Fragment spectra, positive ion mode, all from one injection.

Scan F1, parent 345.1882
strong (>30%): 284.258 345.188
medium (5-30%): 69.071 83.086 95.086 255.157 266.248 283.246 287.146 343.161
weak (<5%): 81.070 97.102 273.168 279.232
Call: Small ions: 97.102 C7H13+, 95.086 C7H11+, 83.086 C6H11+, 81.070 C6H9+, 69.071 C5H9+. RT = 2115 s

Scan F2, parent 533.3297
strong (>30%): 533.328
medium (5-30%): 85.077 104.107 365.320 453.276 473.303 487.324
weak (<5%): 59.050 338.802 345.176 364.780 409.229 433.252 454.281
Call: Small ions: 104.107 C5H14NO+, 85.077 C4H9N2+, 59.050 C3H7O+. RT = 2109 s

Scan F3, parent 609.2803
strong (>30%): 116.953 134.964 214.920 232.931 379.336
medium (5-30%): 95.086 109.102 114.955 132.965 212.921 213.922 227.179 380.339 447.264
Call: Small ions: 109.102 C8H13+, 95.086 C7H11+. RT = 2113 s

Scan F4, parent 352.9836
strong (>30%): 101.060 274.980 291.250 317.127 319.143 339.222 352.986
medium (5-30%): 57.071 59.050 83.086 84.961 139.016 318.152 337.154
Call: Small ions: 101.060 C5H9O2+. RT = 2112 s

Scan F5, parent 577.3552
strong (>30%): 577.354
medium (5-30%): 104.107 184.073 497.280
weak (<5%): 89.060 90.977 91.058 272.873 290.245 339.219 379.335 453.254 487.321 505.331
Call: Small ions: 104.107 C5H14NO+, 89.060 C4H9O2+. RT = 2118 s

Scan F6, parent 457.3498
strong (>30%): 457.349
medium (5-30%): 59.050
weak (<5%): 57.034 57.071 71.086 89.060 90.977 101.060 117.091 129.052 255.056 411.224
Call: Small ions: 117.091 C6H13O2+, 101.060 C5H9O2+, 89.060 C4H9O2+, 71.086 C5H11+, 57.034 C3H5O+. RT = 2115 s

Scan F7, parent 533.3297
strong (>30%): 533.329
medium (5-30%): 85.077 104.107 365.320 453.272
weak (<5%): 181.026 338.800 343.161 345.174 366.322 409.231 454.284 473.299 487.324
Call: Ion formula probably C23H45N6O8+. The call may need more than this one scan. RT = 2115 s.
Peak assignments: 85.077 C4H9N2+; 104.107 C5H14NO+; 181.026 C7H5N2O4+; 345.174 C9H25N6O8+ (loss of C14H20); 409.231 C16H33N4O8+ (loss of C7H12N2); 453.272 C22H37N4O6+ (loss of CH8N2O2); 473.299 C22H41N4O7+ (loss of CH4N2O); 533.329 C23H45N6O8+ precursor

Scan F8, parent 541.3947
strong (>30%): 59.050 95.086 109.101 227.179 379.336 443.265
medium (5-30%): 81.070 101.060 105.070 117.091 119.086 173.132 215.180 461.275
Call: Tentatively PPG (9), CC(O)COC(C)COC(C)COC(C)COC(C)COC(C)COC(C)COC(C)COC(C)CO (C27H56O10, [M+H]+). Likely class: Organooxygen compounds. A better scan would help confirm this. RT = 2106 s.
Possible structures for C27H56O10 [M+H]+ (probability): PPG (9), CC(O)COC(C)COC(C)COC(C)COC(C)COC(C)COC(C)COC(C)COC(C)CO: 0.68; something else: 0.32
Peak assignments: 59.050 C3H7O+; 81.070 C6H9+; 95.086 C7H11+; 101.060 C5H9O2+; 105.070 C8H9+; 109.101 C8H13+; 117.091 C6H13O2+; 119.086 C9H11+; 173.132 C13H17+; 215.180 C16H23+; 227.179 C17H23+

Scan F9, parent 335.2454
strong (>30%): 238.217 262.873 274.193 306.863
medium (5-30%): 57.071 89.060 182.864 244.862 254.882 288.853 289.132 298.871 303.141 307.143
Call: Small ions: 89.060 C4H9O2+. RT = 2119 s

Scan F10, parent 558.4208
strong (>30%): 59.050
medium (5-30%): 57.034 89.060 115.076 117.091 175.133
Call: Tentatively PPG (9), CC(O)COC(C)COC(C)COC(C)COC(C)COC(C)COC(C)COC(C)COC(C)CO (C27H56O10, [M+NH4]+). Likely class: Organooxygen compounds. RT = 2117 s.
Possible structures for C27H56O10 [M+NH4]+ (probability): PPG (9), CC(O)COC(C)COC(C)COC(C)COC(C)COC(C)COC(C)COC(C)COC(C)CO: 0.58; something else: 0.42
Peak assignments: 57.034 C3H5O+; 59.050 C3H7O+; 89.060 C4H9O2+; 115.076 C6H11O2+; 117.091 C6H13O2+; 175.133 C9H19O3+

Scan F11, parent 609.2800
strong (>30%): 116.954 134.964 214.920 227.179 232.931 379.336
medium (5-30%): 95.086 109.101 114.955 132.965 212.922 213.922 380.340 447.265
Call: Small ions: 109.101 C8H13+, 95.086 C7H11+. RT = 2119 s

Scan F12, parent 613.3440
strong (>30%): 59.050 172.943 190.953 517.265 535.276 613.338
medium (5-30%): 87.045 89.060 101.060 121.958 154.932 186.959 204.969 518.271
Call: Small ions: 101.060 C5H9O2+, 89.060 C4H9O2+, 87.045 C4H7O2+. RT = 2107 s

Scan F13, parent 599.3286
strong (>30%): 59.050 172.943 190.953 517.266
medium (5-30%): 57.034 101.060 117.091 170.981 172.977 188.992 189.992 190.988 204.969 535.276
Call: Small ions: 117.091 C6H13O2+, 101.060 C5H9O2+. RT = 2111 s

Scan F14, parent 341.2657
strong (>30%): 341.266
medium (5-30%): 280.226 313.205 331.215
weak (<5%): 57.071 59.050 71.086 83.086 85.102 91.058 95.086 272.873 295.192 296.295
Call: Small ions: 95.086 C7H11+, 85.102 C6H13+, 83.086 C6H11+, 71.086 C5H11+. RT = 2117 s

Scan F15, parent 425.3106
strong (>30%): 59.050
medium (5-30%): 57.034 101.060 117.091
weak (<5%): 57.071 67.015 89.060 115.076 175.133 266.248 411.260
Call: [M+H]+ of C21H44O8, probably PPG (7), CC(O)COC(C)COC(C)COC(C)COC(C)COC(C)COC(C)CO. Likely class: Organooxygen compounds. RT = 2117 s.
Possible structures for C21H44O8 [M+H]+ (probability): PPG (7), CC(O)COC(C)COC(C)COC(C)COC(C)COC(C)COC(C)CO: 0.72; something else: 0.28
Peak assignments: 57.034 C3H5O+; 59.050 C3H7O+; 101.060 C5H9O2+; 117.091 C6H13O2+

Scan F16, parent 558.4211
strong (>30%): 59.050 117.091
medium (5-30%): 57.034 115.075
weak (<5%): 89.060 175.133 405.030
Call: Tentatively PPG (9), CC(O)COC(C)COC(C)COC(C)COC(C)COC(C)COC(C)COC(C)COC(C)CO (C27H56O10, [M+NH4]+). Likely class: Organooxygen compounds. RT = 2109 s.
Possible structures for C27H56O10 [M+NH4]+ (probability): PPG (9), CC(O)COC(C)COC(C)COC(C)COC(C)COC(C)COC(C)COC(C)COC(C)CO: 0.59; something else: 0.41
Peak assignments: 57.034 C3H5O+; 59.050 C3H7O+; 115.075 C6H11O2+; 117.091 C6H13O2+

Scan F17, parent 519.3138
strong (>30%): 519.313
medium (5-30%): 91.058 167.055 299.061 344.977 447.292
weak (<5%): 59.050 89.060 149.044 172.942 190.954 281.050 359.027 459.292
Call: Small ions: 89.060 C4H9O2+, 59.050 C3H7O+. RT = 2115 s

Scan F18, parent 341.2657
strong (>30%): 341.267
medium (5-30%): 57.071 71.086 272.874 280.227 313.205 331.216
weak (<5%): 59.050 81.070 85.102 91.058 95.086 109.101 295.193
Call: Small ions: 109.101 C8H13+, 95.086 C7H11+, 85.102 C6H13+, 81.070 C6H9+, 71.086 C5H11+. RT = 2111 s

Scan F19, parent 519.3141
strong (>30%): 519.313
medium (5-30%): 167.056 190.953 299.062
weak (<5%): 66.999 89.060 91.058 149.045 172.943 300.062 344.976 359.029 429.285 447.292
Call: Reads as siloxane background ion. RT = 2107 s

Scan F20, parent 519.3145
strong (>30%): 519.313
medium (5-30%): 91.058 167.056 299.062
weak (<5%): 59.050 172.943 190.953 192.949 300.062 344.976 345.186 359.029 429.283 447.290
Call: Reads as siloxane background ion. RT = 2121 s

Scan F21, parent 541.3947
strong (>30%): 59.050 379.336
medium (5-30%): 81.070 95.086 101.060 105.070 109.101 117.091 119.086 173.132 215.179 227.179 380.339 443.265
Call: Tentatively PPG (9), CC(O)COC(C)COC(C)COC(C)COC(C)COC(C)COC(C)COC(C)COC(C)CO (C27H56O10, [M+H]+). Likely class: Organooxygen compounds. A better scan would help confirm this. RT = 2113 s.
Possible structures for C27H56O10 [M+H]+ (probability): PPG (9), CC(O)COC(C)COC(C)COC(C)COC(C)COC(C)COC(C)COC(C)COC(C)CO: 0.68; something else: 0.32
Peak assignments: 59.050 C3H7O+; 81.070 C6H9+; 95.086 C7H11+; 101.060 C5H9O2+; 105.070 C8H9+; 109.101 C8H13+; 117.091 C6H13O2+; 119.086 C9H11+; 173.132 C13H17+; 227.179 C17H23+

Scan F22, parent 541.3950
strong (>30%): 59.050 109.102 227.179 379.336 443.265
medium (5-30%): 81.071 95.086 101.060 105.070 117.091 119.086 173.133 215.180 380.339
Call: Tentatively PPG (9), CC(O)COC(C)COC(C)COC(C)COC(C)COC(C)COC(C)COC(C)COC(C)CO (C27H56O10, [M+H]+). Likely class: Organooxygen compounds. A better scan would help confirm this. RT = 2120 s.
Possible structures for C27H56O10 [M+H]+ (probability): PPG (9), CC(O)COC(C)COC(C)COC(C)COC(C)COC(C)COC(C)COC(C)COC(C)CO: 0.68; something else: 0.32
Peak assignments: 59.050 C3H7O+; 81.071 C6H9+; 95.086 C7H11+; 101.060 C5H9O2+; 105.070 C8H9+; 109.102 C8H13+; 117.091 C6H13O2+; 119.086 C9H11+; 173.133 C13H17+; 215.180 C16H23+; 227.179 C17H23+

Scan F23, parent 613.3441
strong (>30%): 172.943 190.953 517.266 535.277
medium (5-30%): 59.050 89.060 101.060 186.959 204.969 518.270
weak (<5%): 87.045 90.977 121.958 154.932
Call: Small ions: 101.060 C5H9O2+, 89.060 C4H9O2+. RT = 2113 s

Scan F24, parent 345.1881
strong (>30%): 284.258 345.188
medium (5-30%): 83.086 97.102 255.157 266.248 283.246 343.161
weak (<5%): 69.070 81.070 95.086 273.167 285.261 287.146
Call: Small ions: 97.102 C7H13+, 95.086 C7H11+, 83.086 C6H11+, 81.070 C6H9+, 69.070 C5H9+. RT = 2110 s

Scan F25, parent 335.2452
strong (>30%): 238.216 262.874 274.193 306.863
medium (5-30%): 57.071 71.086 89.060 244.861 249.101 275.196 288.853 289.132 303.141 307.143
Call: Small ions: 89.060 C4H9O2+, 71.086 C5H11+. RT = 2113 s

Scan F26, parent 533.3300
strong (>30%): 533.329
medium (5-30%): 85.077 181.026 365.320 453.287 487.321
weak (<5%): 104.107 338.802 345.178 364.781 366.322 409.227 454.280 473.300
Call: Small ions: 104.107 C5H14NO+, 85.077 C4H9N2+. RT = 2122 s

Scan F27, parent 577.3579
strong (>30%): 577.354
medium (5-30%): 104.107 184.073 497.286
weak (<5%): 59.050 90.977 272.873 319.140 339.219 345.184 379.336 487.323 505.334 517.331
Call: Small ions: 104.107 C5H14NO+. RT = 2112 s

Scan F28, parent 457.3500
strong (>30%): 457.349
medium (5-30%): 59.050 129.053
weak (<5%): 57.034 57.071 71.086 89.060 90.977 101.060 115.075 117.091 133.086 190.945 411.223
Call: Small ions: 133.086 C6H13O3+, 117.091 C6H13O2+, 115.075 C6H11O2+, 101.060 C5H9O2+, 89.060 C4H9O2+, 71.086 C5H11+. RT = 2109 s

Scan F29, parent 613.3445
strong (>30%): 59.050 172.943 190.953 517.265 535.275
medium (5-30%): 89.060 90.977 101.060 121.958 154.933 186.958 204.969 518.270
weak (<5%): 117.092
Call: Small ions: 101.060 C5H9O2+, 89.060 C4H9O2+. RT = 2120 s

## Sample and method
Organism or sample type: Bathymodiolus brooksi
Instrument: Q Exactive
Preparation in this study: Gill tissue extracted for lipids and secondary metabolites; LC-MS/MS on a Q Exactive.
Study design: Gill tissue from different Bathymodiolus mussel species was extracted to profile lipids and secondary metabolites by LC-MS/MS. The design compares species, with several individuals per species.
Material: gill tissue
Project: Bathymodiolus comp
